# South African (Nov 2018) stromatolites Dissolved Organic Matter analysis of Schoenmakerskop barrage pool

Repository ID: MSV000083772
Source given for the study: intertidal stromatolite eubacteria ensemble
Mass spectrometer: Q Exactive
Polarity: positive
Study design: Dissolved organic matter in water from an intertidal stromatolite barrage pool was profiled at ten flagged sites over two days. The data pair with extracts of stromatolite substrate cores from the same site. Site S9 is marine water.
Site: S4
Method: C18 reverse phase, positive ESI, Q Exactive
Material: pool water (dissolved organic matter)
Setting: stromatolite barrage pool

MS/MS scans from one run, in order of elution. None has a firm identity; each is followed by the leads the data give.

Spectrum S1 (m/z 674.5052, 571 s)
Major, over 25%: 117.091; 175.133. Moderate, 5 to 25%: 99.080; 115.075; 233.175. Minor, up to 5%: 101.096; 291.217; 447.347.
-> [M+NH4]+ of C33H68O12, probably PPG (11), CC(O)COC(C)COC(C)COC(C)COC(C)COC(C)COC(C)COC(C)COC(C)COC(C)COC(C)CO. Class: Organooxygen compounds.
Candidates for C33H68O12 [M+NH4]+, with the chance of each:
PPG (11), CC(O)COC(C)COC(C)COC(C)COC(C)COC(C)COC(C)COC(C)COC(C)COC(C)COC(C)CO: 0.71
none of these: 0.29
Assigned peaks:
m/z 99.080 C6H11O+
m/z 101.096 C6H13O+
m/z 115.075 C6H11O2+
m/z 117.091 C6H13O2+
m/z 175.133 C9H19O3+
m/z 233.175 C12H25O4+

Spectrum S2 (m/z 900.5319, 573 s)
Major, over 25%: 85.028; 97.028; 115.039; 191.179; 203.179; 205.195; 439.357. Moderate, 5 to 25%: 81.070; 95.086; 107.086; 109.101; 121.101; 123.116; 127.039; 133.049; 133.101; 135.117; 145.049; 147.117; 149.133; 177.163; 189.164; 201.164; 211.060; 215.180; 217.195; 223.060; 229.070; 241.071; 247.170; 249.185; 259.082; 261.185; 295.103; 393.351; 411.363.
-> [M+NH4]+ of C46H74O16; a weak lead is CC1(C)CCC2(C(=O)O)CCC3(C)C(=CCC4C5(C)CCC(OC6OCC(O)C(O)C6OC6OCC(O)C(OC7OC(CO)C(O)C(O)C7O)C6O)C(C)(C)C5CCC43C)C2C1 or something close to it. Class: Prenol lipids.
Assigned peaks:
m/z 81.070 C6H9+
m/z 85.028 C4H5O2+
m/z 95.086 C7H11+
m/z 97.028 C5H5O2+
m/z 107.086 C8H11+
m/z 109.101 C8H13+
m/z 115.039 C5H7O3+
m/z 123.116 C9H15+
m/z 127.039 C6H7O3+
m/z 133.049 C5H9O4+
m/z 135.117 C10H15+
m/z 145.049 C6H9O4+
m/z 147.117 C11H15+
m/z 149.133 C11H17+
m/z 177.163 C13H21+
m/z 189.164 C14H21+
m/z 191.179 C14H23+
m/z 201.164 C15H21+
m/z 203.179 C15H23+
m/z 205.195 C15H25+
m/z 211.060 C10H11O5+
m/z 215.180 C16H23+
m/z 217.195 C16H25+
m/z 223.060 C11H11O5+
m/z 229.070 C10H13O6+
m/z 241.071 C11H13O6+
m/z 247.170 C16H23O2+
m/z 249.185 C16H25O2+
m/z 259.082 C11H15O7+
m/z 261.185 C17H25O2+
m/z 295.103 C11H19O9+
m/z 393.351 C29H45+
m/z 411.363 C29H47O+
m/z 439.357 C30H47O2+

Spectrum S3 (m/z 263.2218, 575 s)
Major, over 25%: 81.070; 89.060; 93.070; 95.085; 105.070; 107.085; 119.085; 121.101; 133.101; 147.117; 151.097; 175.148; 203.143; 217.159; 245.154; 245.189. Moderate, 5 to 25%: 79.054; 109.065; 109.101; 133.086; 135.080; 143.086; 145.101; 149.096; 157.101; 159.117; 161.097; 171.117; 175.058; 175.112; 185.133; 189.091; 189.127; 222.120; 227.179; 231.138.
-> Likely formula C14H30O4 ([M+H]+, ion C14H31O4+).
Assigned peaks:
m/z 79.054 C6H7+
m/z 81.070 C6H9+
m/z 93.070 C7H9+
m/z 95.085 C7H11+
m/z 105.070 C8H9+
m/z 107.085 C8H11+
m/z 109.065 C7H9O+
m/z 109.101 C8H13+
m/z 119.085 C9H11+
m/z 147.117 C11H15+
m/z 151.097 C6H15O4+
m/z 175.148 C13H19+ loss of CH12O4

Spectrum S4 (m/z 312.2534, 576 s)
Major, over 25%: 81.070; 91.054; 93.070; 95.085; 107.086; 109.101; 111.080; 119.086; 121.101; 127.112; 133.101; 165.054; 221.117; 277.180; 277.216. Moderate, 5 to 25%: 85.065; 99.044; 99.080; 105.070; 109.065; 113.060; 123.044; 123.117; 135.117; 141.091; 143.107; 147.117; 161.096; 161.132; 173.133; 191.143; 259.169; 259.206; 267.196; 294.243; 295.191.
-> Likely formula C18H30O3 ([M+NH4]+, ion C18H34NO3+).
Assigned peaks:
m/z 81.070 C6H9+
m/z 85.065 C5H9O+
m/z 91.054 C7H7+
m/z 93.070 C7H9+
m/z 95.085 C7H11+
m/z 99.044 C5H7O2+
m/z 99.080 C6H11O+
m/z 105.070 C8H9+
m/z 107.086 C8H11+
m/z 109.065 C7H9O+
m/z 109.101 C8H13+
m/z 111.080 C7H11O+
m/z 113.060 C6H9O2+
m/z 119.086 C9H11+
m/z 123.044 C7H7O2+
m/z 123.117 C9H15+
m/z 127.112 C8H15O+
m/z 135.117 C10H15+
m/z 141.091 C8H13O2+
m/z 143.107 C8H15O2+
m/z 147.117 C11H15+
m/z 161.096 C11H13O+
m/z 161.132 C12H17+
m/z 259.206 C18H27O+ loss of 2 H2O + NH3
m/z 267.196 C16H27O3+ loss of C2H7N
m/z 277.216 C18H29O2+ loss of H2O + NH3
m/z 294.243 C18H32NO2+ loss of H2O

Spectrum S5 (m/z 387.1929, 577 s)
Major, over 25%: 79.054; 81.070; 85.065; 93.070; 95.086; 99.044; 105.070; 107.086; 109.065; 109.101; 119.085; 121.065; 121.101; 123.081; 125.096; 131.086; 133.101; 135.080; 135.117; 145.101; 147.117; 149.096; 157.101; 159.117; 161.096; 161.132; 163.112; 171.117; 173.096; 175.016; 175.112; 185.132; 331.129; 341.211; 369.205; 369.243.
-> Likely formula C21H32O4 ([M+K]+, ion C21H32KO4+).
Assigned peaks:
m/z 79.054 C6H7+
m/z 81.070 C6H9+
m/z 85.065 C5H9O+
m/z 93.070 C7H9+
m/z 95.086 C7H11+
m/z 99.044 C5H7O2+
m/z 105.070 C8H9+
m/z 107.086 C8H11+
m/z 109.065 C7H9O+
m/z 109.101 C8H13+
m/z 119.085 C9H11+
m/z 121.065 C8H9O+
m/z 123.081 C8H11O+
m/z 125.096 C8H13O+
m/z 131.086 C10H11+
m/z 135.117 C10H15+
m/z 145.101 C11H13+
m/z 147.117 C11H15+
m/z 149.096 C10H13O+
m/z 157.101 C12H13+
m/z 159.117 C12H15+
m/z 161.096 C11H13O+
m/z 161.132 C12H17+
m/z 163.112 C11H15O+
m/z 171.117 C13H15+
m/z 173.096 C12H13O+
m/z 175.016 C8H8KO2+
m/z 175.112 C12H15O+
m/z 185.132 C14H17+

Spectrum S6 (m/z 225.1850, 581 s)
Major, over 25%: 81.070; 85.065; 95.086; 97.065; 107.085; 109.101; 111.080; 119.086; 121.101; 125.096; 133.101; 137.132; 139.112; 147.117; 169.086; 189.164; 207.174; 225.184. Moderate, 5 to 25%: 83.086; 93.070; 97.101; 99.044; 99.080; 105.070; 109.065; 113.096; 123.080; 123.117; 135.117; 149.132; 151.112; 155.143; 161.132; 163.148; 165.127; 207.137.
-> Ion formula C14H25O2+; adduct and structure open.
Assigned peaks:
m/z 81.070 C6H9+
m/z 83.086 C6H11+
m/z 85.065 C5H9O+
m/z 93.070 C7H9+
m/z 95.086 C7H11+
m/z 97.065 C6H9O+
m/z 97.101 C7H13+
m/z 99.044 C5H7O2+
m/z 99.080 C6H11O+
m/z 105.070 C8H9+
m/z 107.085 C8H11+
m/z 109.065 C7H9O+
m/z 109.101 C8H13+
m/z 111.080 C7H11O+
m/z 113.096 C7H13O+
m/z 119.086 C9H11+
m/z 123.080 C8H11O+
m/z 123.117 C9H15+
m/z 125.096 C8H13O+
m/z 135.117 C10H15+ loss of C4H10O2
m/z 137.132 C10H17+ loss of C4H8O2
m/z 139.112 C9H15O+ loss of C5H10O
m/z 147.117 C11H15+ loss of C3H10O2
m/z 149.132 C11H17+ loss of C3H8O2
m/z 151.112 C10H15O+ loss of C4H10O
m/z 155.143 C10H19O+ loss of C4H6O
m/z 161.132 C12H17+ loss of C2H8O2
m/z 163.148 C12H19+ loss of C2H6O2
m/z 165.127 C11H17O+ loss of C3H8O
m/z 189.164 C14H21+ loss of 2 H2O
m/z 207.174 C14H23O+ loss of H2O
m/z 225.184 C14H25O2+ (precursor)

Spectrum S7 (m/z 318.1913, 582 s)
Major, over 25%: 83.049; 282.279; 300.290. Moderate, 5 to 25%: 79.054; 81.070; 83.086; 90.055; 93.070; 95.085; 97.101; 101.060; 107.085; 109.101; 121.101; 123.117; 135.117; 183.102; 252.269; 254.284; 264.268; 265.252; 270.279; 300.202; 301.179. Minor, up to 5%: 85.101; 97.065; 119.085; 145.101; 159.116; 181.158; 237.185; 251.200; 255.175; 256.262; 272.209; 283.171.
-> Ion formula probably C15H28NO6+.

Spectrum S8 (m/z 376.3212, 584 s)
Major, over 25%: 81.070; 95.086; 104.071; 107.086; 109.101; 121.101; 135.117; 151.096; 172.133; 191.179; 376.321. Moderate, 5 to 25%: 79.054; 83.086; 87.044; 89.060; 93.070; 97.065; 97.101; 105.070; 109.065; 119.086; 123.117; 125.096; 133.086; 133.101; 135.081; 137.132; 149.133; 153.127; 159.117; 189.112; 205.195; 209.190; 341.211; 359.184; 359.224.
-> Likely formula C24H41NO2 ([M+H]+, ion C24H42NO2+). A better scan would help confirm this.
Assigned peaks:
m/z 79.054 C6H7+
m/z 81.070 C6H9+
m/z 83.086 C6H11+
m/z 87.044 C4H7O2+
m/z 93.070 C7H9+
m/z 95.086 C7H11+
m/z 97.065 C6H9O+
m/z 97.101 C7H13+
m/z 104.071 C4H10NO2+
m/z 105.070 C8H9+
m/z 107.086 C8H11+
m/z 109.065 C7H9O+
m/z 109.101 C8H13+
m/z 119.086 C9H11+
m/z 123.117 C9H15+
m/z 125.096 C8H13O+
m/z 135.117 C10H15+
m/z 137.132 C10H17+
m/z 149.133 C11H17+
m/z 153.127 C10H17O+
m/z 159.117 C12H15+
m/z 172.133 C9H18NO2+
m/z 191.179 C14H23+
m/z 205.195 C15H25+
m/z 209.190 C14H25O+
m/z 376.321 C24H42NO2+ (precursor)
